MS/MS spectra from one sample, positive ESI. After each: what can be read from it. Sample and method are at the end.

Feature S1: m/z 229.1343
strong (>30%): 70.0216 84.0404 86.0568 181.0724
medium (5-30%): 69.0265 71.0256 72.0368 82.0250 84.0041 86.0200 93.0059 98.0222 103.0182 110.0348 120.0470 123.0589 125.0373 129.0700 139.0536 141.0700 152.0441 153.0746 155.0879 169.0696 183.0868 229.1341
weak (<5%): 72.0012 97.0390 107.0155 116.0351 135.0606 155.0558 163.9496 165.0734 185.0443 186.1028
Fragments with one fitting formula: 141.0700 C11H9+, 129.0700 C10H9+. Retention 33 s.

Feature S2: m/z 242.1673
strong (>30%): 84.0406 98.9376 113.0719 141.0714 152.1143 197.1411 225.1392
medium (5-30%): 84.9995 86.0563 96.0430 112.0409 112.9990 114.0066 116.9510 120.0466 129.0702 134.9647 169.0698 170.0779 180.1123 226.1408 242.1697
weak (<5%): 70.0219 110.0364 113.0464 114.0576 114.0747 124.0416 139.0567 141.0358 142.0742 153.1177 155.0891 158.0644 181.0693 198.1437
Neutral losses: NH3 to 225.1392. Fragments with one fitting formula: 129.0702 C10H9+. Retention 33 s.

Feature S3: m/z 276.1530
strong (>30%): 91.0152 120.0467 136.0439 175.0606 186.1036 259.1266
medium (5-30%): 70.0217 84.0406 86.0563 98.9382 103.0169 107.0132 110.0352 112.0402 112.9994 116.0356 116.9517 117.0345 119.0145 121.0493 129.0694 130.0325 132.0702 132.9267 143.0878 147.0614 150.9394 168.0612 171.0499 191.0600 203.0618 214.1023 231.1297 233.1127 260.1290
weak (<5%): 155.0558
Neutral losses: NH3 to 259.1266. Fragments with one fitting formula: 129.0694 C10H9+. Retention 36 s.

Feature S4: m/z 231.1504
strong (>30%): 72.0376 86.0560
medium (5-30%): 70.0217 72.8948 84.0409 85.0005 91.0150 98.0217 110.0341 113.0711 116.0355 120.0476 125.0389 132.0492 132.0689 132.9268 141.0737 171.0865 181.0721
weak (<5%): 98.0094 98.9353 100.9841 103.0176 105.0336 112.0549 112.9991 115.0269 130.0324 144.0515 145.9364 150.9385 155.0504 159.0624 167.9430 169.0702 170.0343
Fragments with one fitting formula: 113.0711 C5H9N2O+. Retention 60 s.

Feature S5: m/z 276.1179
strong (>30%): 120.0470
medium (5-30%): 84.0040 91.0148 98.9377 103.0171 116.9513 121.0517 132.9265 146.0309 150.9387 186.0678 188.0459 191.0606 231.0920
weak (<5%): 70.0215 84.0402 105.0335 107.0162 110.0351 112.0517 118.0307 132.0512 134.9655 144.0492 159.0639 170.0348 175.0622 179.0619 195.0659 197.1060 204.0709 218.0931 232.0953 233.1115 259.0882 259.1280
Ranked ion formulas (unconfirmed): C14H18N3OS+ (score 0.23, explains 30%). Retention 68 s.

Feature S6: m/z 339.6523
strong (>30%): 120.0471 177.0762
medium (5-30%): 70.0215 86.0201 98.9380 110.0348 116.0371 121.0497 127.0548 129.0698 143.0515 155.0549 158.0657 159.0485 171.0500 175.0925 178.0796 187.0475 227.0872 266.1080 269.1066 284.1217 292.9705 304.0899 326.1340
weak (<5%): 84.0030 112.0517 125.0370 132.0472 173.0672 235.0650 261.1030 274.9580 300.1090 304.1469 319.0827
Fragments with one fitting formula: 129.0698 C10H9+, 127.0548 C10H7+, 110.0348 C4H4N3O+. Retention 71 s.

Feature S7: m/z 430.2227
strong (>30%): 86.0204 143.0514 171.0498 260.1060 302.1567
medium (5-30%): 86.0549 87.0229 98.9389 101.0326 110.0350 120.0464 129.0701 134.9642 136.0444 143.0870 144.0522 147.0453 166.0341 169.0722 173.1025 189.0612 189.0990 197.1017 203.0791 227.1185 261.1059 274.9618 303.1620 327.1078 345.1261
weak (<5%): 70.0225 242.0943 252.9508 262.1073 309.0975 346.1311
Fragments with one fitting formula: 173.1025 C6H13N4O2+, 129.0701 C10H9+, 110.0350 C4H4N3O+. Retention 72 s.

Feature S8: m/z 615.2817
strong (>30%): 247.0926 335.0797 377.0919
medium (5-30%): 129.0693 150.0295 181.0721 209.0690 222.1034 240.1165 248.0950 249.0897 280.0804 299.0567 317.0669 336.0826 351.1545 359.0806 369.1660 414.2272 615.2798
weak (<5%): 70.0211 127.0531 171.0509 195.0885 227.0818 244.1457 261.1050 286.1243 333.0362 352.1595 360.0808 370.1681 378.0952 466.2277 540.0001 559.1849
Fragments with one fitting formula: 150.0295 C6H4N3O2+, 129.0693 C10H9+. Retention 79 s.

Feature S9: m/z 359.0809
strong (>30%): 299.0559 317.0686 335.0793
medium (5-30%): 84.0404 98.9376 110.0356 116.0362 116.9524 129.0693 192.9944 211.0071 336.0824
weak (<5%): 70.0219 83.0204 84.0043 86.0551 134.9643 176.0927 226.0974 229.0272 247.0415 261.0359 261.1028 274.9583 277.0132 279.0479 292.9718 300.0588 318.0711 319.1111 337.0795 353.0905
Neutral losses: C2H2O to 317.0686. Fragments with one fitting formula: 129.0693 C10H9+. Retention 82 s.

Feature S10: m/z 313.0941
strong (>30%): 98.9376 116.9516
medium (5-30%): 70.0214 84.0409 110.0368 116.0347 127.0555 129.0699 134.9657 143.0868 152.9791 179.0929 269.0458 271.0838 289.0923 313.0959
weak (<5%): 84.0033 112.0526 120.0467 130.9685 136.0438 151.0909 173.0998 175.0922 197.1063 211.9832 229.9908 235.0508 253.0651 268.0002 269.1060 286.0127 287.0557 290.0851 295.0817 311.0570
Neutral losses: C2H2O to 271.0838. Fragments with one fitting formula: 129.0699 C10H9+, 116.0347 C4H6NO3+. Retention 87 s.

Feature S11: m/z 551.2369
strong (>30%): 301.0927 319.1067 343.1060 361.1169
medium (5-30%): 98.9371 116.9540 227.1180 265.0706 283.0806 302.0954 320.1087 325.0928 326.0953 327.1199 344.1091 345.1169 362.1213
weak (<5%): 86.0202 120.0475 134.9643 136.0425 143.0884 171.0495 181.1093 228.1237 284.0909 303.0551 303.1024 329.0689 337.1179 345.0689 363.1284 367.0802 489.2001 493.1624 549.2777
Ranked ion formulas (unconfirmed): C23H40N2O11P+ (score 0.24, explains 86%). Retention 116 s.

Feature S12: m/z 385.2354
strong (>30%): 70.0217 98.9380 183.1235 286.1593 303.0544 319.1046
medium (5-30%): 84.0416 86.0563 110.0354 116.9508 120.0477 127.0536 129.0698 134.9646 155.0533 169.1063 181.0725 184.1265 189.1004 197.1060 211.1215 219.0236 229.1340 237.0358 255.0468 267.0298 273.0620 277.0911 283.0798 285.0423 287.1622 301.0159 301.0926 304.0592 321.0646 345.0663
Fragments with one fitting formula: 129.0698 C10H9+, 127.0536 C10H7+. Retention 131 s.

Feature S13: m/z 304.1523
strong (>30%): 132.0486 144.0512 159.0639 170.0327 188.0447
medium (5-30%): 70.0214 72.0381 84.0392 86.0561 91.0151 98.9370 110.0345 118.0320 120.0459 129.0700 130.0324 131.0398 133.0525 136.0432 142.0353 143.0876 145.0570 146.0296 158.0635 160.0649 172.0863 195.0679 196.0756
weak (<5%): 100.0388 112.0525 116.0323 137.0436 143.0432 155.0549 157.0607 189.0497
Fragments with one fitting formula: 172.0863 C10H10N3+, 110.0345 C4H4N3O+. Retention 137 s.

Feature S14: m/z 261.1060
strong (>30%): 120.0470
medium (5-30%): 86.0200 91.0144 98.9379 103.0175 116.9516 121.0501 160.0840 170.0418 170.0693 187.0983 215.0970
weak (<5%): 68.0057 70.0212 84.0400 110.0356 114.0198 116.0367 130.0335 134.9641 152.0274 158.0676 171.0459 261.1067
Ranked ion formulas (unconfirmed): C14H17N2OS+ (score 0.45, explains 31%). Neutral losses: C3H9NO2 to 170.0418. Retention 138 s.

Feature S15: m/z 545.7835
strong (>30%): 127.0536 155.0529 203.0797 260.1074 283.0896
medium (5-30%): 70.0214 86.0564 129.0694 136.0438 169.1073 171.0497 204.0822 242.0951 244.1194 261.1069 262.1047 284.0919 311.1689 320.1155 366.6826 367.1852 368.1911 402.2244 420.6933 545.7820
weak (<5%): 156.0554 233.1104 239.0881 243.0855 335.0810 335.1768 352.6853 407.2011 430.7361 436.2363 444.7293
Fragments with one fitting formula: 129.0694 C10H9+, 127.0536 C10H7+. Retention 139 s.

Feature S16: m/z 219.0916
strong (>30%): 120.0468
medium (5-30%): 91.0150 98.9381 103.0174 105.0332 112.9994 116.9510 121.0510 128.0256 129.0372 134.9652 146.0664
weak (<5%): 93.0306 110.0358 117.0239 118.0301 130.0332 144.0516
Ranked ion formulas (unconfirmed): C7H15N4O2S+ (score 0.10, explains 48%). Retention 142 s.

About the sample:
Organism or sample type: Paenibacillus
Acquired on: impact HD
This injection: material: bacterial culture extract; time: 96 h; medium: BHI
Dataset: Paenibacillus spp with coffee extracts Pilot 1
Keywords: Paenibacillus, Coffee
